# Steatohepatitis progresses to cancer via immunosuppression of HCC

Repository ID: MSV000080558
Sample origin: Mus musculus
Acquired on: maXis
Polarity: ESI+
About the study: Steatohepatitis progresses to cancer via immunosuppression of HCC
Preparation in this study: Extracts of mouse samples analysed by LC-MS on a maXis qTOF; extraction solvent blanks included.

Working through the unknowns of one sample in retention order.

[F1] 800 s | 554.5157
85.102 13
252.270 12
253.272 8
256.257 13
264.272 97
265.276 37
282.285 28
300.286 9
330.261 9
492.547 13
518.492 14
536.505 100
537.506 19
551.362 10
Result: Likely the lipid Cer 34:1;O3 (C34H67NO4, [M+H]+). (p = 0.75).
Assigned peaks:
536.505 C34H66NO3+ (loss of H2O)
518.492 C34H64NO2+ (loss of 2 H2O)
264.272 C18H34N+
252.270 C17H34N+
85.102 C6H13+

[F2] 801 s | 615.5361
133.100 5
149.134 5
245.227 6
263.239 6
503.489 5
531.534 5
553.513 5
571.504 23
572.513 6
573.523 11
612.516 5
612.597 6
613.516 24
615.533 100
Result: Best ion formula, uncertain: C40H71O4+. A better scan would help confirm this.

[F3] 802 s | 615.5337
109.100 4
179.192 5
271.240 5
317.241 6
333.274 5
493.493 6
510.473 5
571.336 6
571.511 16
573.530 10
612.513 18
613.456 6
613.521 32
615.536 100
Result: Best ion formula, uncertain: C38H72NaO4+. A better scan would help confirm this.

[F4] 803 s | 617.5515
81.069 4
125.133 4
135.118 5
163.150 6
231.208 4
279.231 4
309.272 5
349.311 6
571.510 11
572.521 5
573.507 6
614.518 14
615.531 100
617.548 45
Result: Mass differences fit C2H6O to 571.510. Small ions: 163.150 C12H19+.

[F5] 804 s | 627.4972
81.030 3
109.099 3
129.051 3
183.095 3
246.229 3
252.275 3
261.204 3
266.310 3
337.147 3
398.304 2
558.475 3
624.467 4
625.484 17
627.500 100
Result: Best ion formula, uncertain: C40H67O5+. A better scan would help confirm this.

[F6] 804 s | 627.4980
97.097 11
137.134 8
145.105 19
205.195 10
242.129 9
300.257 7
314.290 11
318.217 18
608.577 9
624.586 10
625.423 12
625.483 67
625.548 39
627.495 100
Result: Best ion formula, uncertain: C40H67O5+. A better scan would help confirm this.

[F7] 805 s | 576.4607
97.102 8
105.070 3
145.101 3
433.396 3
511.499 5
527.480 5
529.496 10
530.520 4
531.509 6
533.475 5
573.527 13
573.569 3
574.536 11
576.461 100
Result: The ion is C33H63NNaO5+. Another ion of the same compound would help confirm this.

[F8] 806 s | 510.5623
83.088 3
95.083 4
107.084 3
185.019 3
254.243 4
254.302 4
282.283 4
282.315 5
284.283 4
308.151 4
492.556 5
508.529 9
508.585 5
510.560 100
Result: Best ion formula, uncertain: C34H72NO+. A better scan would help confirm this.

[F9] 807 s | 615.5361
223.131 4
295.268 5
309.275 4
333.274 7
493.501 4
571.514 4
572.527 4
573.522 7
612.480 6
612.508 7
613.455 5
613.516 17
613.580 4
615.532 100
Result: Best ion formula, uncertain: C38H72NaO4+. A better scan would help confirm this.

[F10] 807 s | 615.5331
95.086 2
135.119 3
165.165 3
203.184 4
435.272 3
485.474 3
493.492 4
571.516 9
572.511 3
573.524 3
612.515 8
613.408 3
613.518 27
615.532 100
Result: Best ion formula, uncertain: C38H72NaO4+. A better scan would help confirm this.

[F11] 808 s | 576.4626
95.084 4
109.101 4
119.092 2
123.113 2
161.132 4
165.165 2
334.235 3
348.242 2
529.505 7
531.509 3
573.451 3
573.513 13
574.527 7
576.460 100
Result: Best ion formula, uncertain: C33H63NNaO5+. Another ion of the same compound would help confirm this.

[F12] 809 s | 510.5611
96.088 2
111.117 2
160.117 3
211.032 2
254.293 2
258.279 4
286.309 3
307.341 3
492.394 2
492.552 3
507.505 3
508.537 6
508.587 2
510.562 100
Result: Best ion formula, uncertain: C34H72NO+. A better scan would help confirm this.

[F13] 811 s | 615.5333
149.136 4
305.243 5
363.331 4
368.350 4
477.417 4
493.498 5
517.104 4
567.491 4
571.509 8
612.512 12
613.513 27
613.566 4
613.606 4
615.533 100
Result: Best ion formula, uncertain: C40H71O4+. A better scan would help confirm this.

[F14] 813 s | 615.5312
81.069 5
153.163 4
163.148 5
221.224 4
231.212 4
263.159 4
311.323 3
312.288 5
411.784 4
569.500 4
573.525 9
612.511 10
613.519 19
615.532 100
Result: Best ion formula, uncertain: C40H71O4+. A better scan would help confirm this.

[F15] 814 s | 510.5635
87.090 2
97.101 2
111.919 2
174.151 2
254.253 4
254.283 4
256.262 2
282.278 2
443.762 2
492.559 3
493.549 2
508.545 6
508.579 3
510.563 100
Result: Best ion formula, uncertain: C34H72NO+. A better scan would help confirm this.

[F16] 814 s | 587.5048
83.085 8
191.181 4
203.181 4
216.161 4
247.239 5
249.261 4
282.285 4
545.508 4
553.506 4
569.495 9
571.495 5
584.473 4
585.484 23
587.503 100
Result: Best ion formula, uncertain: C38H67O4+.

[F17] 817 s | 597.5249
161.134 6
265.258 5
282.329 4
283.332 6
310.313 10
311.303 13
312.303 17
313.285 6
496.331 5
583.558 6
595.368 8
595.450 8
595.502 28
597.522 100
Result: Small ions: 161.134 C12H17+.

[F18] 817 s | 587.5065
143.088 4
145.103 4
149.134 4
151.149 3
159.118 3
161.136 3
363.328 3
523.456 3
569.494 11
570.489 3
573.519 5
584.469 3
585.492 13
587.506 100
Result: Best ion formula, uncertain: C38H67O4+.

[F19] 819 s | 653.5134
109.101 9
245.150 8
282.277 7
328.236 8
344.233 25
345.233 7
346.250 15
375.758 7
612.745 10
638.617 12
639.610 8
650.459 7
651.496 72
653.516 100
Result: Best ion formula, uncertain: C40H70NaO5+. Another ion of the same compound would help confirm this.

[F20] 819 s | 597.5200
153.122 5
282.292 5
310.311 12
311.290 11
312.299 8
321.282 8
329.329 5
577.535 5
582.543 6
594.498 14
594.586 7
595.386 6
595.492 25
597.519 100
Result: No annotation.

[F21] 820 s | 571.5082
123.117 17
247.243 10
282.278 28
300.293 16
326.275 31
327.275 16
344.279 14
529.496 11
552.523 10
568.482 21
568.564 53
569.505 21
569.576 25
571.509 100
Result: Mass differences fit C2H2O to 529.496. Small ions: 123.117 C9H15+.

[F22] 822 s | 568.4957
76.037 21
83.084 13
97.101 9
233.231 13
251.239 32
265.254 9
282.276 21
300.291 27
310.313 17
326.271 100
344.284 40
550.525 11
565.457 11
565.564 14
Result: Ion C34H66NO5+, likely [M+H]+ of C34H65NO5; structure open. Class: Carboxylic acids and derivatives. (p = 0.75).
Structure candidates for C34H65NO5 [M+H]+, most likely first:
2-(9-undecanoyloxyhenicosanoylamino)acetic acid, CCCCCCCCCCCCC(CCCCCCCC(=O)NCC(=O)O)OC(=O)CCCCCCCCCC: 0.06
2-(7-icosanoyloxydodecanoylamino)acetic acid, CCCCCCCCCCCCCCCCCCCC(=O)OC(CCCCC)CCCCCC(=O)NCC(=O)O: 0.06
2-(8-hexadecanoyloxyhexadecanoylamino)acetic acid, CCCCCCCCCCCCCCCC(=O)OC(CCCCCCCC)CCCCCCC(=O)NCC(=O)O: 0.06
CC(C)CCCCCCCCCCCC(=O)OC(CCCCCCCCCCCC(C)C)CC(=O)NCC(=O)O: 0.06
2-(9-tridecanoyloxynonadecanoylamino)acetic acid, CCCCCCCCCCCCC(=O)OC(CCCCCCCCCC)CCCCCCCC(=O)NCC(=O)O: 0.05
not listed: 0.71
Assigned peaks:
326.271 C19H36NO3+
310.313 C20H40NO+
300.291 C18H38NO2+
265.254 C18H33O+
251.239 C17H31O+
97.101 C7H13+

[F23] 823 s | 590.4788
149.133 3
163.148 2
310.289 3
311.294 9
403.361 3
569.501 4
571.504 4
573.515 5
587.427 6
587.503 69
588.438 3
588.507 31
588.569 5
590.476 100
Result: Best ion formula, uncertain: C34H65NNaO5+.

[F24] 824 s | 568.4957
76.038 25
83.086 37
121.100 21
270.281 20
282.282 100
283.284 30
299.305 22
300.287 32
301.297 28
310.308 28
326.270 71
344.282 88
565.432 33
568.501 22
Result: Best ion formula, uncertain: C34H66NO5+.

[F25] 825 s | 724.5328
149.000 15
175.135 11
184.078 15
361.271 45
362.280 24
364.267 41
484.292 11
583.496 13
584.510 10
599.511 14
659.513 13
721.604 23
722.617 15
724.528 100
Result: The ion is C41H75NO7P+. A better scan would help confirm this.

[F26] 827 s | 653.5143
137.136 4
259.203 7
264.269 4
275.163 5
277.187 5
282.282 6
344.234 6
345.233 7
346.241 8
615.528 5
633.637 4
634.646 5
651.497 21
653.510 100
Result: Best ion formula, uncertain: C40H70NaO5+. Another ion of the same compound would help confirm this.

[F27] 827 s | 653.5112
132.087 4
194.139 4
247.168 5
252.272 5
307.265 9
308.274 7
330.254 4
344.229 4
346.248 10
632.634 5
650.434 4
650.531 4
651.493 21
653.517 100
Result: Formula candidates: C37H69N2O7+ (68% of fragment height).

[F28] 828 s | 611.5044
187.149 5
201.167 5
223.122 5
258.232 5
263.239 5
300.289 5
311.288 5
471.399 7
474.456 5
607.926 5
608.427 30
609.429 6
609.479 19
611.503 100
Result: No confident match or formula.

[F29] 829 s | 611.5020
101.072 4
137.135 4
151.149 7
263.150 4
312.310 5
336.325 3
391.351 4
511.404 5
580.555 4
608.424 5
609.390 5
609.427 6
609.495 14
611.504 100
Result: Small ions: 151.149 C11H19+, 101.072 C4H9N2O+.
